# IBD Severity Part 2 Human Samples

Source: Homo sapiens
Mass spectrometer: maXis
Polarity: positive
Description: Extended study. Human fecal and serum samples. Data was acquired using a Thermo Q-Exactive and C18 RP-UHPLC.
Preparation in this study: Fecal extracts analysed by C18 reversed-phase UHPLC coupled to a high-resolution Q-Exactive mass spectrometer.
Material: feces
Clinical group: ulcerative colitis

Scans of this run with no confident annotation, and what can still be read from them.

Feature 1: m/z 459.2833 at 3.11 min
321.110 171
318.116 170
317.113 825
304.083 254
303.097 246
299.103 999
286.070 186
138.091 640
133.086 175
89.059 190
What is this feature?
Ion formula C20H43O11+; adduct and structure open. This scan alone may not settle the call. Some main peaks are unassigned, so the spectrum may be mixed.

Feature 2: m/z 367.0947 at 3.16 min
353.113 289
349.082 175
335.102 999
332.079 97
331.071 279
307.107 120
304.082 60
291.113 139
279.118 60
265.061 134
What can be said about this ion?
Mass differences fit 2 H2O to 331.071. Ranked ion formulas (unconfirmed): C19H15N2O6+, score 0.66. Top candidate: [M+H]+ of C19H14N2O6. Assuming C19H15N2O6+: main product ions: 349.082 C19H13N2O5+, 331.071 C19H11N2O4+, 265.061 C15H9N2O3+. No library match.

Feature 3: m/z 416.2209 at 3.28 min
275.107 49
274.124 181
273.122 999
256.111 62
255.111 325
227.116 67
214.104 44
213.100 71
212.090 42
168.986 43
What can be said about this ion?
Ion formula probably C22H30N3O5+. (p = 0.62).
Fragment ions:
  m/z 255.111 C15H15N2O2+
  m/z 273.122 C15H17N2O3+
  m/z 275.107 C19H15O2+

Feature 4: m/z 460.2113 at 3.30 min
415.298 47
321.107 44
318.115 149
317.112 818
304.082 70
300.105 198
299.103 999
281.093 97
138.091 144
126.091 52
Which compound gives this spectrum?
Ion formula probably C23H30N3O7+. (p = 0.73).
Fragment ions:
  m/z 126.091 C7H12NO+
  m/z 138.091 C8H12NO+
  m/z 299.103 C16H15N2O4+
  m/z 304.082 C15H14NO6+
  m/z 317.112 C16H17N2O5+
  m/z 321.107 C15H17N2O6+

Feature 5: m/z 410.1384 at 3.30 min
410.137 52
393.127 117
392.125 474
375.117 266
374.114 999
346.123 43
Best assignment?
Mass differences fit 2 H2O to 374.114. Ranked ion formulas (unconfirmed): C18H21FN3O7+, score 0.24; C24H19F3NO2+, score 0.09. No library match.

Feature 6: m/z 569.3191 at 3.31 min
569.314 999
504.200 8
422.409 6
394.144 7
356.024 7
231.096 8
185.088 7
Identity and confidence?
Ion formula probably C24H50NaO13+. This ion alone may not settle the call.

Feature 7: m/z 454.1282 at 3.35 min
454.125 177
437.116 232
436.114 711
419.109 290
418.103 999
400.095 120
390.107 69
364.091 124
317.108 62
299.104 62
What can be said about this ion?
Mass differences fit H2O to 436.114, 2 H2O to 418.103. Ranked ion formulas (unconfirmed): C20H22F2N3O5S+, score 0.21; C20H25FN3O4S2+, score 0.16. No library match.

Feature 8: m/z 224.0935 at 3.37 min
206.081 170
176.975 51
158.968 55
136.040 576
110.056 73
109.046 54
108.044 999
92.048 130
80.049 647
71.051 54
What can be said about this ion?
Ion C11H14NO4+, likely [M+H]+ of C11H13NO4; structure open. This spectrum alone may not be enough to confirm it. (p = 0.70).
Fragment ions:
  m/z 80.049 C5H6N+
  m/z 108.044 C6H6NO+
  m/z 206.081 C11H12NO3+ (H2O lost)
Chance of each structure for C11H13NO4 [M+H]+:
  5-(butanoylamino)-2-hydroxybenzoic acid, CCCC(=O)Nc1ccc(O)c(C(=O)O)c1 0.35
  2-hydroxy-5-(2-methylpropanoylamino)benzoic acid, CC(C)C(=O)Nc1ccc(O)c(C(=O)O)c1 0.04
  other 0.61

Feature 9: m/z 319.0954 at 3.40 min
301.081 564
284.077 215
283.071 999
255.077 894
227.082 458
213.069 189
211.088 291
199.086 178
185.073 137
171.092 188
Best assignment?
Ion formula probably C15H15N2O6+. This scan alone may not settle the call. (p = 0.77).
Fragment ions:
  m/z 199.086 C12H11N2O+
  m/z 255.077 C14H11N2O3+ (CH2O2 + H2O lost)
  m/z 283.071 C15H11N2O4+ (2 H2O lost)
  m/z 301.081 C15H13N2O5+ (H2O lost)

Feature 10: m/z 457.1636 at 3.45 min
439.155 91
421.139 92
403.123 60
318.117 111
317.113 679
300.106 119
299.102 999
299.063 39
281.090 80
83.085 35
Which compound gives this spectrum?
Ion formula probably C23H25N2O8+. (p = 0.66).
Fragment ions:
  m/z 281.090 C16H13N2O3+
  m/z 299.102 C16H15N2O4+
  m/z 317.113 C16H17N2O5+
  m/z 421.139 C23H21N2O6+ (2 H2O lost)

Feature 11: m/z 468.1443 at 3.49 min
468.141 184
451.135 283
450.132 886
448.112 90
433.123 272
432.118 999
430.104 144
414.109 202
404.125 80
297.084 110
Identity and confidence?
Mass differences fit 2 H2O to 432.118, 3 H2O to 414.109. Formula: undetermined. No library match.

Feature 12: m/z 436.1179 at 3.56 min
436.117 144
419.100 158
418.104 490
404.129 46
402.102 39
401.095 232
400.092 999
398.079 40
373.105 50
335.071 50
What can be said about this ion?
Mass differences fit 2 H2O to 400.092. Ranked ion formulas (unconfirmed): C19H19FN3O8+, score 0.21. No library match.

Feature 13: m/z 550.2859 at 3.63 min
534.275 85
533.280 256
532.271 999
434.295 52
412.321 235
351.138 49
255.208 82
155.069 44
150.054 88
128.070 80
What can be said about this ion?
Ion formula C27H45NNaO7S+; adduct and structure open. This ion alone may not settle the call.

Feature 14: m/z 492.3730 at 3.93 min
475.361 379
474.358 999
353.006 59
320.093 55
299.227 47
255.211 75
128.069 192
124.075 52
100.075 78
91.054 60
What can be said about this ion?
Ion C29H50NO5+, likely [M+H]+ of C29H49NO5; structure open. (p = 0.89).
Fragment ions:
  m/z 91.054 C7H7+
  m/z 100.075 C5H10NO+
  m/z 124.075 C7H10NO+
  m/z 128.069 C6H10NO2+
  m/z 474.358 C29H48NO4+ (H2O lost)

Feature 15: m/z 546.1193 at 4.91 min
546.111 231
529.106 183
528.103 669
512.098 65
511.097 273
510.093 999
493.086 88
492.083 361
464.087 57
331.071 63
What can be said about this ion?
Ion C27H20N3O10+, likely [M+H]+ of C27H19N3O10; structure open. (p = 0.88).
Fragment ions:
  m/z 331.071 C19H11N2O4+
  m/z 464.087 C26H14N3O6+ (CH6O4 lost)
  m/z 492.083 C27H14N3O7+ (3 H2O lost)
  m/z 510.093 C27H16N3O8+ (2 H2O lost)
  m/z 528.103 C27H18N3O9+ (H2O lost)
  m/z 546.111 C27H20N3O10+ precursor
Chance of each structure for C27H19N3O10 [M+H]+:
  O=C(O)c1cc(N=C2C=C(Nc3ccc(O)c(C(=O)O)c3)C(=Nc3ccc(O)c(C(=O)O)c3)C=C2O)ccc1O 0.17
  other 0.83

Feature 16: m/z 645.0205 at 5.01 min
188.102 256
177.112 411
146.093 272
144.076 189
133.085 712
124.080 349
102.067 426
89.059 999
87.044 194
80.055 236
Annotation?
Small ions: 144.076 C5H10N3O2+, 89.059 C4H9O2+, 87.044 C4H7O2+. Possible markers: 89.059 (polyethylene glycol unit). Formula: undetermined. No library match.

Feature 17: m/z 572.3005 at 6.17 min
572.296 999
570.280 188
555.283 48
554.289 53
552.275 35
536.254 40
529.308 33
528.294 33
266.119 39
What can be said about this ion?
Formula: undetermined. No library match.

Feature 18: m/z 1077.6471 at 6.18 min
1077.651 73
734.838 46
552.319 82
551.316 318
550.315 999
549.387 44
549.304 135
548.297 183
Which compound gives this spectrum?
Ion formula probably C62H90N2NaO12+. Some main peaks are unassigned, so the spectrum may be mixed.

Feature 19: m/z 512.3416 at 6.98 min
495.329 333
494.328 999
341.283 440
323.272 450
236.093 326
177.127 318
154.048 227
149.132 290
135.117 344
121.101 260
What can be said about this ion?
Ion C31H46NO5+, likely [M+H]+ of C31H45NO5; structure open. (p = 0.98).
Fragment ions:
  m/z 121.101 C9H13+
  m/z 135.117 C10H15+
  m/z 149.132 C11H17+
  m/z 154.048 C7H8NO3+
  m/z 177.127 C12H17O+
  m/z 323.272 C24H35+
  m/z 341.283 C24H37O+
Chance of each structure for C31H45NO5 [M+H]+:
  CC(CCC(=O)Nc1ccc(O)c(C(=O)O)c1)C1CCC2C3CCC4CC(O)CCC4(C)C3CCC12C (in silico) 0.20
  CC(CCC(=O)Nc1ccc(O)c(C(=O)O)c1)C1CCC2C3C(O)CC4CCCCC4(C)C3CCC12C 0.05
  other 0.75

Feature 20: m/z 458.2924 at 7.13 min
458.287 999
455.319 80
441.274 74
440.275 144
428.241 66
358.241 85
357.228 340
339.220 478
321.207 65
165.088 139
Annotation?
Ion formula C25H41NNaO5+; adduct and structure open. This ion alone may not settle the call.

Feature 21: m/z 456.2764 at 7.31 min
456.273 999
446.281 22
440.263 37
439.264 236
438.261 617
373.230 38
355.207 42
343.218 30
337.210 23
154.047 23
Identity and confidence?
Ion formula probably C25H39NNaO5+. This scan alone may not settle the call. (p = 0.72).
Fragment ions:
  m/z 438.261 C25H37NNaO4+ (H2O lost)
  m/z 456.273 C25H39NNaO5+ precursor

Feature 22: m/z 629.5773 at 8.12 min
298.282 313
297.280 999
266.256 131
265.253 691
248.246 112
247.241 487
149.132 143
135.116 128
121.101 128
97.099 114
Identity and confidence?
Ion formula probably C38H77O6+. This ion alone may not settle the call.

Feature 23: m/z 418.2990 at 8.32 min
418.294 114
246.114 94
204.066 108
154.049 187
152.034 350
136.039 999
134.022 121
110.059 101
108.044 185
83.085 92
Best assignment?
Tentatively the lipid FA 18:1 amide of 5-aminosalicylic acid (C25H39NO4, [M+H]+). (p = 0.53).
Fragment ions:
  m/z 83.085 C6H11+
  m/z 108.044 C6H6NO+
  m/z 110.059 C6H8NO+
  m/z 134.022 C7H4NO2+
  m/z 136.039 C7H6NO2+
  m/z 152.034 C7H6NO3+
  m/z 154.049 C7H8NO3+
  m/z 418.294 C25H40NO4+ precursor

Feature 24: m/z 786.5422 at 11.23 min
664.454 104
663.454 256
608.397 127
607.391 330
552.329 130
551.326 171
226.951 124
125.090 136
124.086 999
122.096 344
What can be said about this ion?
Small ions: 124.086 C6H10N3+, 122.096 C8H12N+. Formula: undetermined. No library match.

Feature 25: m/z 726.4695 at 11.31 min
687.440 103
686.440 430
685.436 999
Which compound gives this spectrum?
Ranked ion formulas (unconfirmed): C35H68NO14+, score 0.23. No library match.
